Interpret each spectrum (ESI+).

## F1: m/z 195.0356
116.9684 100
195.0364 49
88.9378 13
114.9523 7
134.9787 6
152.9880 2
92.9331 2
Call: Likely inorganic or metal-containing ion. (p = 0.80). Eluted at 2.2 min.

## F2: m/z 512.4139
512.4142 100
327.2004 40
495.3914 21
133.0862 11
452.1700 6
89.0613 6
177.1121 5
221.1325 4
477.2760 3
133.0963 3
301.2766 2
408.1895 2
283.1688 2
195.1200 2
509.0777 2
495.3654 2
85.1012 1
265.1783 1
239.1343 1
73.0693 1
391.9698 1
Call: Best ion formula, uncertain: C26H58NO8+. This scan alone may not settle the call. (p = 0.67). Eluted at 1.7 min.
Annotated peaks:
- 133.0862: C6H13O3+
- 177.1121: C8H17O4+
- 327.2004: C14H31O8+
- 495.3914: C26H55O8+ (NH3 lost)
- 512.4142: C26H58NO8+ (precursor)
Ranked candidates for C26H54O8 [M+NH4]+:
- Dodecylheptaglycol, CCCCCCCCCCCCOCCOCCOCCOCCOCCOCCOCCO, p=41%
- none of these, p=59%

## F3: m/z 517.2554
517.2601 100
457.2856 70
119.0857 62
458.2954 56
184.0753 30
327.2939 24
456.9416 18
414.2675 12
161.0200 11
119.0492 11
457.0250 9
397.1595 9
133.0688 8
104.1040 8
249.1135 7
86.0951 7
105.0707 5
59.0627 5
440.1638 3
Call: By mass alone: 119.0857 C9H11+, 105.0707 C8H9+. No confident formula. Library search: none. Eluted at 2.0 min.

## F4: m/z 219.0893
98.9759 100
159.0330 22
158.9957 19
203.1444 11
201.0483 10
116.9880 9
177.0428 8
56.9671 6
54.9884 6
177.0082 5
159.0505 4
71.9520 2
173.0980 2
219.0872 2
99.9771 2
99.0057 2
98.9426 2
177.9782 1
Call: Likely metal adduct ion. (p = 0.71). Eluted at 2.4 min.

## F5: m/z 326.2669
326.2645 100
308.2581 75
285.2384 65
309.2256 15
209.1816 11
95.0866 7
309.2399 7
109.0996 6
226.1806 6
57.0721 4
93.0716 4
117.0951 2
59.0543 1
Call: Neutral losses: H2O to 308.2581. By mass alone: 95.0866 C7H11+. No confident formula. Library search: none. Eluted at 2.3 min.

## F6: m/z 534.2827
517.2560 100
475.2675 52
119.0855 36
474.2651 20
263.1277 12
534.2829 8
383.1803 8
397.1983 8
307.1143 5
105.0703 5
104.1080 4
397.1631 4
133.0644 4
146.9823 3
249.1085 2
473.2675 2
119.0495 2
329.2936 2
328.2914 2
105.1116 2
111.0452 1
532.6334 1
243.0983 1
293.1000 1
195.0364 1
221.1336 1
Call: Neutral losses: NH3 to 517.2560, C2H4O2 to 474.2651. By mass alone: 119.0855 C9H11+, 105.0703 C8H9+. Candidate ion formulas, none certain: C28H44N3O3S2+ (93% of fragment height). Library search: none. Eluted at 2.0 min.

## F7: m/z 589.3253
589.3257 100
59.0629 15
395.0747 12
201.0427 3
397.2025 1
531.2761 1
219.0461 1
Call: Best ion formula, uncertain: C35H45N2O6+. Another ion of the same compound would help confirm this. Eluted at 2.2 min.

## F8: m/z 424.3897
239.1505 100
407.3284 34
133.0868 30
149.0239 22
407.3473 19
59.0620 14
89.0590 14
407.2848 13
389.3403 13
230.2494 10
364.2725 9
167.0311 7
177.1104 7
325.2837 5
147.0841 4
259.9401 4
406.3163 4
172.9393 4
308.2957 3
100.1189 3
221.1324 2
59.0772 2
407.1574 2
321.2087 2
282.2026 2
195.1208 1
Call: By mass alone: 133.0868 C6H13O3+, 89.0590 C4H9O2+. No confident formula. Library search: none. Eluted at 2.6 min.

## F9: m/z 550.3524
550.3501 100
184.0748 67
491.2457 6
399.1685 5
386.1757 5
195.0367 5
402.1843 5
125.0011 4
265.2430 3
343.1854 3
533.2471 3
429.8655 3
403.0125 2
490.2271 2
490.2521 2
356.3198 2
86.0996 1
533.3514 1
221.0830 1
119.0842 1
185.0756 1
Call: Best ion formula, uncertain: C27H53NO8P+. This scan alone may not settle the call. Eluted at 1.9 min.

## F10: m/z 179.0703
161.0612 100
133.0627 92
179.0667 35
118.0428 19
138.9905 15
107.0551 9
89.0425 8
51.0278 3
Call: Best ion formula, uncertain: C10H11O3+. Another ion of the same compound would help confirm this. Eluted at 2.3 min.

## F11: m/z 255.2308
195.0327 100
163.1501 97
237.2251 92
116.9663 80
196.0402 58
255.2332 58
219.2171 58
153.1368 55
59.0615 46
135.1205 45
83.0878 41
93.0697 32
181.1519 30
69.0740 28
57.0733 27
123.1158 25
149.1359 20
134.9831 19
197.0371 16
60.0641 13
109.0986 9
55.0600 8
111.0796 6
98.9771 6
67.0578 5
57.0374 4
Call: Best ion formula, uncertain: C16H31O2+. Much of the strong signal is not assigned to this ion. Eluted at 2.2 min.

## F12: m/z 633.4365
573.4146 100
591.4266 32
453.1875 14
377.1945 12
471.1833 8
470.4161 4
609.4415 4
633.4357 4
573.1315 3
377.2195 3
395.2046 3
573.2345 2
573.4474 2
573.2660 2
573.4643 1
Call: Neutral losses: C2H2O to 591.4266. Candidate ion formulas, none certain: C37H61O8+ (56% of fragment height). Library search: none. Eluted at 2.3 min.

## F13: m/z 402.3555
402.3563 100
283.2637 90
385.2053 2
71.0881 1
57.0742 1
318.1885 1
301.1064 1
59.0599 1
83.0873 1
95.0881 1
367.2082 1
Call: Best ion formula, uncertain: C23H48NO4+. This scan alone may not settle the call. (p = 0.70). Eluted at 1.7 min.
Annotated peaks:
- 283.2637: C18H35O2+
- 402.3563: C23H48NO4+ (precursor)

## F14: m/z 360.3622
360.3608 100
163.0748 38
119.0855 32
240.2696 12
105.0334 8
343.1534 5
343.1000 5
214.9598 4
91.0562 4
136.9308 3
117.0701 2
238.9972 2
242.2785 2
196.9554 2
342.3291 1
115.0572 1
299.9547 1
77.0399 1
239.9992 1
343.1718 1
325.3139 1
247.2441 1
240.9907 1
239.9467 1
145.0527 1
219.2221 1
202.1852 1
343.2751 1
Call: Ion C25H46N+, likely [M]+ of C25H46N; structure open. Eluted at 1.8 min.

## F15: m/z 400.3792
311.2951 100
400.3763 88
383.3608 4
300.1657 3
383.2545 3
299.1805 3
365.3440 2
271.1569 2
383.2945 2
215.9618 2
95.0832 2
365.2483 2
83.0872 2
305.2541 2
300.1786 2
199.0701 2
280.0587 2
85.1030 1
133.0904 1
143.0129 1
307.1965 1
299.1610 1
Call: Best ion formula, uncertain: C24H50NO3+. This scan alone may not settle the call. (p = 0.88). Eluted at 2.6 min.
Annotated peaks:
- 311.2951: C20H39O2+ (C4H11NO lost)
- 400.3763: C24H50NO3+ (precursor)
Ranked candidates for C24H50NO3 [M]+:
- 2-hydroxyethyl-dimethyl-(2-octadecanoyloxyethyl)azanium, CCCCCCCCCCCCCCCCCC(=O)OCC[N+](C)(C)CCO, p=43%
- none of these, p=57%

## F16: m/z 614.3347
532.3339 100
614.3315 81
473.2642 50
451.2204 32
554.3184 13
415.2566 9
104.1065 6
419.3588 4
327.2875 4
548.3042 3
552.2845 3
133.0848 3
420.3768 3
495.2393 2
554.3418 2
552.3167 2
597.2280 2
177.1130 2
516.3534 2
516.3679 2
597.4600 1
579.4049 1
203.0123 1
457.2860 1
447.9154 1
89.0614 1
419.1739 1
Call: Neutral losses: C2H4O2 to 554.3184. By mass alone: 104.1065 C5H14NO+. No confident formula. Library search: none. Eluted at 2.0 min.

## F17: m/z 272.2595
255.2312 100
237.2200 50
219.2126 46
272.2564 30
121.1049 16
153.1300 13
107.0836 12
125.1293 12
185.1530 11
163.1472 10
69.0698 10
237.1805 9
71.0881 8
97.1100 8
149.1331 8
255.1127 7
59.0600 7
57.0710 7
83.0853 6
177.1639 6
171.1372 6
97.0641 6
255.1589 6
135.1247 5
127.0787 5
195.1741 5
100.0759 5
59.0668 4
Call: By mass alone: 83.0853 C6H11+, 69.0698 C5H9+, 59.0600 C2H7N2+. No confident formula. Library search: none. Eluted at 2.4 min.

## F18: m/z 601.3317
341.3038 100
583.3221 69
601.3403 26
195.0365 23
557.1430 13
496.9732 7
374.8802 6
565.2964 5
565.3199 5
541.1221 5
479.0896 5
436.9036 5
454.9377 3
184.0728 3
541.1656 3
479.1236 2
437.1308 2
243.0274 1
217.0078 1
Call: Probably LPI 18:0, C27H53O12P, as [M+H]+. (p = 0.79). Eluted at 1.9 min.
Annotated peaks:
- 341.3038: C21H41O3+
- 583.3221: C27H52O11P+ (H2O lost)
- 601.3403: C27H54O12P+ (precursor)

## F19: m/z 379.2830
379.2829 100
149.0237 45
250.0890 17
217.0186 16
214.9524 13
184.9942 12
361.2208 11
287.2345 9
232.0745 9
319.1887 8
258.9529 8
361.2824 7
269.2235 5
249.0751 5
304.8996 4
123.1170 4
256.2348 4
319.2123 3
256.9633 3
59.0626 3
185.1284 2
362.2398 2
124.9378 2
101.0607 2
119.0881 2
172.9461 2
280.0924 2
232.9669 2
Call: Best ion formula, uncertain: C23H39O4+. Eluted at 2.3 min.

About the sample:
Source: Mus musculus
Material: Retina
Genotype: db/db diabetic
Method: positive ion mode
Health: diabetic
Project: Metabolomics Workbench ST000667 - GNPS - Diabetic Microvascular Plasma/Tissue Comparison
